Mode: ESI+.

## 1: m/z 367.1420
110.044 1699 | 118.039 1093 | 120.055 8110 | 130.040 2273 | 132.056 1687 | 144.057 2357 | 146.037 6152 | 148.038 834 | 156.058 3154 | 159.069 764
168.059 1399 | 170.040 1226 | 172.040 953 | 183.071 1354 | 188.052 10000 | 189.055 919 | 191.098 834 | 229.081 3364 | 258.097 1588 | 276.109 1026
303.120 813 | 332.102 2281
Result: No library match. No formula scored well. By mass alone: 130.040 C7H4N3+, 118.039 C6H4N3+. It comes off at 57 s.

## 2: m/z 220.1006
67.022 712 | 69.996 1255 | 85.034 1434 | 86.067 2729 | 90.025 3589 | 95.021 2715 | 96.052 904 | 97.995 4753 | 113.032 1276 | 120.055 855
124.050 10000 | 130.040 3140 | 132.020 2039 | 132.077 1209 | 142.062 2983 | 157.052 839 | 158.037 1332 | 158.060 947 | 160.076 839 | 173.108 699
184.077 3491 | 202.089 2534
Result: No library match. No formula scored well. Neutral losses: H2O to 202.089. It comes off at 31 s.

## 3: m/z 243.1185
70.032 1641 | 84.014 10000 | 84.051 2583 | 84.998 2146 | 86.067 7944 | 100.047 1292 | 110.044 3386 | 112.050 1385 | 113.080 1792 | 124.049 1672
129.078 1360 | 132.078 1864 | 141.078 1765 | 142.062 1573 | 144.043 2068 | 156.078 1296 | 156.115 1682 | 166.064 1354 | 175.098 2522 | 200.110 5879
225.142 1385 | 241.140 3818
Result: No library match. No formula scored well. By mass alone: 112.050 C4H6N3O+. It comes off at 43 s.

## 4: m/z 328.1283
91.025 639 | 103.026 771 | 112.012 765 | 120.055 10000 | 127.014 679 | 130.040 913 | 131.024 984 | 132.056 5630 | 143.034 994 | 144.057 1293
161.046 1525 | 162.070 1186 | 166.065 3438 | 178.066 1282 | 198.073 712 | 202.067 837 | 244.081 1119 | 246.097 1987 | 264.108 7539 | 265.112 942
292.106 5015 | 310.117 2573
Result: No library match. No formula scored well. Neutral losses: H2O to 310.117, 2 H2O to 292.106. By mass alone: 120.055 C6H6N3+. It comes off at 31 s.

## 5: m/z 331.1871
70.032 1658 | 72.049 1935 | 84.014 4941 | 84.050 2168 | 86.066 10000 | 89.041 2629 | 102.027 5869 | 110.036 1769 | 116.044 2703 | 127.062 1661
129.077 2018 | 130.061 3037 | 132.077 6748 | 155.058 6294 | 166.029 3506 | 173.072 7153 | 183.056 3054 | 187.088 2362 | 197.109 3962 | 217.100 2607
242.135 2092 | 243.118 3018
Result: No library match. No formula scored well. It comes off at 60 s.

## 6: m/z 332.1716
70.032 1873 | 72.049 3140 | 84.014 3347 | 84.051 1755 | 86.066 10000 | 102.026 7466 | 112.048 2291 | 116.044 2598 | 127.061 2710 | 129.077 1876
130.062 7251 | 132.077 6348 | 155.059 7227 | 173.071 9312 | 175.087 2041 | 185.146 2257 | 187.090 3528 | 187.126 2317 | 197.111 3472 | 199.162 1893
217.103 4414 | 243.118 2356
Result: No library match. No formula scored well. It comes off at 62 s.

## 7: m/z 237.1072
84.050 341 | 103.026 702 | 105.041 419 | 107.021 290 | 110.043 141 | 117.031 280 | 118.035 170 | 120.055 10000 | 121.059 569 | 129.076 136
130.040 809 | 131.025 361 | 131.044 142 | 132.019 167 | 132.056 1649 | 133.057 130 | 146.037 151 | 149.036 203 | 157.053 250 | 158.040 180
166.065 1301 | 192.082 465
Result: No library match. No formula scored well. By mass alone: 120.055 C6H6N3+. It comes off at 58 s.

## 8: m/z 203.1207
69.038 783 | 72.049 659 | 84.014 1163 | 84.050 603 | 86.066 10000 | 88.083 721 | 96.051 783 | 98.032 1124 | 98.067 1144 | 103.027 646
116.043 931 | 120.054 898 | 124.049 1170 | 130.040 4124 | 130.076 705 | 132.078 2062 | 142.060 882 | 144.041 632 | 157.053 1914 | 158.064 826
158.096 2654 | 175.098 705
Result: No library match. No formula scored well. It comes off at 30 s.

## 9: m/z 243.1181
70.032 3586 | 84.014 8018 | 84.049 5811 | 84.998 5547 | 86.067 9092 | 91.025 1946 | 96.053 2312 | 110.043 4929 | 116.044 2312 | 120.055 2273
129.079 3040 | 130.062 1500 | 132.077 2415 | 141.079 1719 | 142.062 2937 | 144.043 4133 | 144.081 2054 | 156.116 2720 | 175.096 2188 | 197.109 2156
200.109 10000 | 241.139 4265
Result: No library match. No formula scored well. It comes off at 46 s.

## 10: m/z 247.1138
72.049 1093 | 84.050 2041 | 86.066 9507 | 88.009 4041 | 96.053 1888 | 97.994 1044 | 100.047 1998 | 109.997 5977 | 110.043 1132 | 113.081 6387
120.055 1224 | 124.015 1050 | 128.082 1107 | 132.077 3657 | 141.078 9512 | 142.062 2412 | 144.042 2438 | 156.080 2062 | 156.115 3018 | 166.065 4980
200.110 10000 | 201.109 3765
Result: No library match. No formula scored well. It comes off at 41 s.

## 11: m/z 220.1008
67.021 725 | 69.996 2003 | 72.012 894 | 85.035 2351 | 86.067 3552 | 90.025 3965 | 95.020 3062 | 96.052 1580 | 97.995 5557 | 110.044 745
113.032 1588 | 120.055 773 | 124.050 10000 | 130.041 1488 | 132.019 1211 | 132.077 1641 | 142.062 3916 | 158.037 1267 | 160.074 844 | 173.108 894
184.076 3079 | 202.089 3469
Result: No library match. No formula scored well. Neutral losses: H2O to 202.089. It comes off at 33 s.

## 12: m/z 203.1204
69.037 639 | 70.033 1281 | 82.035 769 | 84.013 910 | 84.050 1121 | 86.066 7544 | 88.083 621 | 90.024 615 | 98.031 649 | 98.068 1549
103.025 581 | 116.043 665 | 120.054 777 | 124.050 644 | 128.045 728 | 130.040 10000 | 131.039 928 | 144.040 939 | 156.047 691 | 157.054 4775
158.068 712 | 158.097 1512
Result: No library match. No formula scored well. It comes off at 28 s.

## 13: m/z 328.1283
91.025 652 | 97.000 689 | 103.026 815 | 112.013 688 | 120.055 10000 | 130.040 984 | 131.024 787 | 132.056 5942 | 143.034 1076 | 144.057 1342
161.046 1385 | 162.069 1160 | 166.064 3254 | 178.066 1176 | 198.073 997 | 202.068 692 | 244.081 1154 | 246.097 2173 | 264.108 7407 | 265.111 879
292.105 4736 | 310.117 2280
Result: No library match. No formula scored well. Neutral losses: H2O to 310.117, 2 H2O to 292.105. It comes off at 32 s.

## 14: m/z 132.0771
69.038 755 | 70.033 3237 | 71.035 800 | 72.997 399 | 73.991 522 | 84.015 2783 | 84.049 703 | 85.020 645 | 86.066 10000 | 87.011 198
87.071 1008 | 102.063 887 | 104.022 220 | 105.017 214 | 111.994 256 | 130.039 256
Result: Ion formula C4H10N3O2+; adduct and structure open. A better scan would help confirm this. Some main peaks are unassigned, so the spectrum may be mixed. It comes off at 20 s.

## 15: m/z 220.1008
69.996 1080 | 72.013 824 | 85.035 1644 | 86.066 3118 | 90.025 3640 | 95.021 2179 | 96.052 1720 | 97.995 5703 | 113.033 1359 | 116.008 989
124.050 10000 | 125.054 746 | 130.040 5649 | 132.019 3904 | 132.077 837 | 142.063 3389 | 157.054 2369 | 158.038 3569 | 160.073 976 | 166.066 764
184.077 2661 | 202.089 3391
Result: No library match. No formula scored well. Neutral losses: H2O to 202.089. By mass alone: 166.066 C12H8N+. It comes off at 29 s.

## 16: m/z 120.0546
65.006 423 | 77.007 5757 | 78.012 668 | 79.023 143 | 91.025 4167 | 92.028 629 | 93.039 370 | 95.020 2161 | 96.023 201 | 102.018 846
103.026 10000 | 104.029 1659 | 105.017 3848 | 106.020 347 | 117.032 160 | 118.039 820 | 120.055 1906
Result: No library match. No formula scored well. By mass alone: 118.039 C6H4N3+. It comes off at 32 s.

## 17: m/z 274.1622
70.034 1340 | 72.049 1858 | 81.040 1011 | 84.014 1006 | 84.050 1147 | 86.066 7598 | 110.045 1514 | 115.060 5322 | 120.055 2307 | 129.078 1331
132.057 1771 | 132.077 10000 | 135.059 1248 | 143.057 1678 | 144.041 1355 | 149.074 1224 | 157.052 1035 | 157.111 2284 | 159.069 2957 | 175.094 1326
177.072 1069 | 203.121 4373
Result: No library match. No formula scored well. It comes off at 61 s.

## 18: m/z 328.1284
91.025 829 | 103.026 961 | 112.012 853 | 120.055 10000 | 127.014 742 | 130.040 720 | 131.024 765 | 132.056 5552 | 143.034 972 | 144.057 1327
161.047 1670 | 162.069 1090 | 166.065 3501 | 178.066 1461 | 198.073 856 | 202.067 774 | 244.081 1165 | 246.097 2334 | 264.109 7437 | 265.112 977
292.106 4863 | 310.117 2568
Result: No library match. No formula scored well. Neutral losses: H2O to 310.117, 2 H2O to 292.106. By mass alone: 120.055 C6H6N3+. It comes off at 30 s.

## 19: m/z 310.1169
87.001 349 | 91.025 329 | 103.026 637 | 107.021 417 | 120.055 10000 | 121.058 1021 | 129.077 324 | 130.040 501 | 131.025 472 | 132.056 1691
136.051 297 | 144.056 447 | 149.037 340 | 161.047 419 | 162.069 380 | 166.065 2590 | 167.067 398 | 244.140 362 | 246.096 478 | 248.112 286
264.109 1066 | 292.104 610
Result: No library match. Formula candidates: C10H21N3O6P+ 0.15. By mass alone: 120.055 C6H6N3+. It comes off at 34 s.

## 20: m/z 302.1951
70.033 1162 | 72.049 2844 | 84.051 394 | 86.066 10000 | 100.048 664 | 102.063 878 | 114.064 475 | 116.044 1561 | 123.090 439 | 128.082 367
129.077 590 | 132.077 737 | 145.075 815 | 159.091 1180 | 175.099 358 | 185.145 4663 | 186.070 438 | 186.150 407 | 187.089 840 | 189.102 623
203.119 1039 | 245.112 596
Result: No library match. No formula scored well. By mass alone: 159.091 C10H11N2+, 145.075 C9H9N2+. It comes off at 52 s.

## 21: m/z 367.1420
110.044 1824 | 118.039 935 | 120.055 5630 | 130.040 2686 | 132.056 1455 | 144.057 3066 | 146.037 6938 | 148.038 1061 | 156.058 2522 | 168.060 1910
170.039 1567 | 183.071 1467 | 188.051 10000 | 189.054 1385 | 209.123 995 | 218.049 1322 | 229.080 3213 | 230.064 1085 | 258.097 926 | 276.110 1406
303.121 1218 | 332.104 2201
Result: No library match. No formula scored well. Neutral losses: H2O + NH3 to 332.104. By mass alone: 132.056 C7H6N3+, 120.055 C6H6N3+. It comes off at 55 s.

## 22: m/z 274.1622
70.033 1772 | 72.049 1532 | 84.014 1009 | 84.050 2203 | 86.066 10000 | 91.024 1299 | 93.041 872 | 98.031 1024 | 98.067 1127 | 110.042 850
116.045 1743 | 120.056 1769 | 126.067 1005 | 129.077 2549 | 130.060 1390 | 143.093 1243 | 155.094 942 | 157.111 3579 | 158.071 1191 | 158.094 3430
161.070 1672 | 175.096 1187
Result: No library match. No formula scored well. By mass alone: 143.093 C5H11N4O+. It comes off at 44 s.

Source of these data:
Sample origin: Ramaria gelatonosa var. oregonensis
Mass spectrometer: impact HD
Setting: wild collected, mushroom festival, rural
Extract: methanol
Material: mushroom fruiting body tissue
Project: Mount Pisgah Mushrooms 2019 Samples
